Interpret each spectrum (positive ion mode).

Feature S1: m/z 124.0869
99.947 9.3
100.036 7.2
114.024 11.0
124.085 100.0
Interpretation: Best ion formula, uncertain: C6H10N3+. It comes off at 6.7 min.

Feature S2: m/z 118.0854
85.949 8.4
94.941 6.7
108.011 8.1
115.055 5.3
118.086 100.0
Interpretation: Best ion formula, uncertain: C5H12NO2+. A better scan would help confirm this. It comes off at 6.8 min.

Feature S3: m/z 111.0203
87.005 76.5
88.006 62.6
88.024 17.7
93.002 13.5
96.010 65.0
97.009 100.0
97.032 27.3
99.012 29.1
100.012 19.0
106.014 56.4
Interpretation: Best ion formula, uncertain: C2H8O3P+. A better scan would help confirm this. Much of the strong signal is not assigned to this ion. It comes off at 6.9 min.

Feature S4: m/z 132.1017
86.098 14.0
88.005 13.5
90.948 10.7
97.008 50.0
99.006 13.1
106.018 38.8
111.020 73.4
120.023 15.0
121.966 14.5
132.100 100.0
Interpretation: Ion formula C6H14NO2+; adduct and structure open. A better scan would help confirm this. Much of the strong signal is not assigned to this ion. It comes off at 7.1 min.

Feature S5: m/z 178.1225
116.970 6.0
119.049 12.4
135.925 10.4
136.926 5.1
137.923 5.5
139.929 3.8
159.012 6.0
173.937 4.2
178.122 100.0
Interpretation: Best ion formula, uncertain: C11H16NO+. It comes off at 7.2 min.

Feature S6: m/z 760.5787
125.001 2.8
184.073 100.0 "C5H15NO4P+"
185.078 3.1
251.093 2.2
265.277 2.0
282.285 2.3
511.063 2.4
577.519 5.4 "C37H69O4+"
578.517 2.1
760.584 22.5 "C42H83NO8P+ (precursor)"
Interpretation: Likely the lipid PC 34:1 (C42H82NO8P, [M+H]+). It comes off at 7.6 min.

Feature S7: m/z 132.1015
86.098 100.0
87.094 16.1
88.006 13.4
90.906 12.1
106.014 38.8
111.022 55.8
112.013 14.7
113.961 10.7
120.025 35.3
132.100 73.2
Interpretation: Ion formula C6H14NO2+; adduct and structure open. Much of the strong signal is not assigned to this ion. It comes off at 7.6 min.

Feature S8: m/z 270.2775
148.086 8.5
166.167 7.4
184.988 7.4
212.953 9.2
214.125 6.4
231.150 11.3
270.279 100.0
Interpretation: Best ion formula, uncertain: C17H36NO+. A better scan would help confirm this. It comes off at 7.7 min.

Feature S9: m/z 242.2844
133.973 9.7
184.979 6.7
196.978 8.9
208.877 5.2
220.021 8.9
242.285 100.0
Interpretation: Best ion formula, uncertain: C16H36N+. It comes off at 7.7 min.

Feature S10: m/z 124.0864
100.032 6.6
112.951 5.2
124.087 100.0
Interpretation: Best ion formula, uncertain: C6H10N3+. A better scan would help confirm this. It comes off at 7.7 min.

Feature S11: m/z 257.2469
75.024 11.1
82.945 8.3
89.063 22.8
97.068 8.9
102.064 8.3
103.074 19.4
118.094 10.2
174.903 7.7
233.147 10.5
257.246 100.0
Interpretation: Ion C16H33O2+, likely [M+H]+ of C16H32O2; structure open. It comes off at 7.7 min.

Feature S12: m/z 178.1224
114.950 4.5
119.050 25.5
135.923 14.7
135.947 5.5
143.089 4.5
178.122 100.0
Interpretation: Ion formula C11H16NO+; adduct and structure open. It comes off at 7.7 min.

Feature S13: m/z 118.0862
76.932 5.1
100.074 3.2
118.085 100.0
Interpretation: Best ion formula, uncertain: C5H12NO2+. A better scan would help confirm this. It comes off at 7.9 min.

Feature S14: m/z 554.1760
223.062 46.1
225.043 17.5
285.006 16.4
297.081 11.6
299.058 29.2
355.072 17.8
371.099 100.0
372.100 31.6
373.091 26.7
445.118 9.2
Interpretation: Reads as siloxane background ion. It comes off at 8.0 min.

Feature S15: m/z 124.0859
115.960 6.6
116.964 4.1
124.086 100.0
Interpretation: Ion formula C6H10N3+; adduct and structure open. A better scan would help confirm this. It comes off at 8.3 min.

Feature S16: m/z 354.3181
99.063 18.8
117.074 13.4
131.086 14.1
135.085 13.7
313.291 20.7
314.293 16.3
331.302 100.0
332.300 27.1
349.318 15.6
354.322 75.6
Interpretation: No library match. No formula scored well. It comes off at 8.3 min.

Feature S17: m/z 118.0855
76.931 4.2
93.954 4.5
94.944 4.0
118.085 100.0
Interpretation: Best ion formula, uncertain: C5H12NO2+. It comes off at 8.4 min.

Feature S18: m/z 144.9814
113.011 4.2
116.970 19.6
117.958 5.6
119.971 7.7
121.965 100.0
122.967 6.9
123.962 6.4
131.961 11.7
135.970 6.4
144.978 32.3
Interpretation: Reads as inorganic or metal-containing ion. It comes off at 8.5 min.

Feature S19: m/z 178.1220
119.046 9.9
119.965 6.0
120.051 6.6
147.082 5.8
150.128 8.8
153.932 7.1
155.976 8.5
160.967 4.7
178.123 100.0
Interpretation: Best ion formula, uncertain: C11H16NO+. A better scan would help confirm this. It comes off at 8.9 min.

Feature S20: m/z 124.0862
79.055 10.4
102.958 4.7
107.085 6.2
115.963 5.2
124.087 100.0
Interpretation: Ion C6H10N3+, likely [M+H]+ of C6H9N3; structure open. It comes off at 8.9 min.

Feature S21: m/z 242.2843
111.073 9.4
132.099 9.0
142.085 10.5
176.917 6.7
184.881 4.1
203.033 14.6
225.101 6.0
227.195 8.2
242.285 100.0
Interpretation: Best ion formula, uncertain: C16H36N+. It comes off at 8.9 min.

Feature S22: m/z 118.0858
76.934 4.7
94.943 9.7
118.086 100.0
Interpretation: Best ion formula, uncertain: C5H12NO2+. A better scan would help confirm this. It comes off at 9.0 min.

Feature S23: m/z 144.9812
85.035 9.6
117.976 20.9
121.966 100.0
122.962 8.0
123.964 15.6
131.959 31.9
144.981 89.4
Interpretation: Reads as inorganic or metal-containing ion. It comes off at 9.1 min.

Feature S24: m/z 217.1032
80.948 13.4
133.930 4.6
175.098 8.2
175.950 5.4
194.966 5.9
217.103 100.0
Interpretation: Reads as inorganic or metal-containing ion. A better scan would help confirm this. It comes off at 9.2 min.

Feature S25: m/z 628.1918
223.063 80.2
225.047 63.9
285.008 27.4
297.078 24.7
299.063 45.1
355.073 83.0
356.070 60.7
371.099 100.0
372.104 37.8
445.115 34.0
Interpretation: Reads as siloxane background ion. It comes off at 9.3 min.

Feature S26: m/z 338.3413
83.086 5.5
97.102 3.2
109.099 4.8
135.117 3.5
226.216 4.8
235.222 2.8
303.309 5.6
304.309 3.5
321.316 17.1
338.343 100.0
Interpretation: Likely the lipid FA 22:1 amide (C22H43NO, [M+H]+). It comes off at 9.4 min.

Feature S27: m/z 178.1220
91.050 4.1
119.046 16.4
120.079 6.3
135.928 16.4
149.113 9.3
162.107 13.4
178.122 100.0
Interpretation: Ion formula C11H16NO+; adduct and structure open. A better scan would help confirm this. It comes off at 9.4 min.

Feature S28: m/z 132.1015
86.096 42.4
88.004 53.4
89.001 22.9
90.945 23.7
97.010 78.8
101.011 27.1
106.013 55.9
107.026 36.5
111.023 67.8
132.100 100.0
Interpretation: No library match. No formula scored well. Mass differences fit CH2O2 to 86.096. It comes off at 9.4 min.

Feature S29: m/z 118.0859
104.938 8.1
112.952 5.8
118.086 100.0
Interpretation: Best ion formula, uncertain: C5H12NO2+. A better scan would help confirm this. It comes off at 9.6 min.

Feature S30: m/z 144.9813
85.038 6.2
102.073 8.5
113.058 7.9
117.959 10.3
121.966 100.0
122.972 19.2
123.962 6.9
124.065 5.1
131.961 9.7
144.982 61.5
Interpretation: Reads as inorganic or metal-containing ion. It comes off at 9.6 min.

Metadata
Acquired on: maXis
Study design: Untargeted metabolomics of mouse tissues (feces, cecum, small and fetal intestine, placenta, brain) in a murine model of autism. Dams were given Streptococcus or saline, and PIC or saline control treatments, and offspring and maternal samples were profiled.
Sample: run type: blank
Project: CalTech murine model autism study
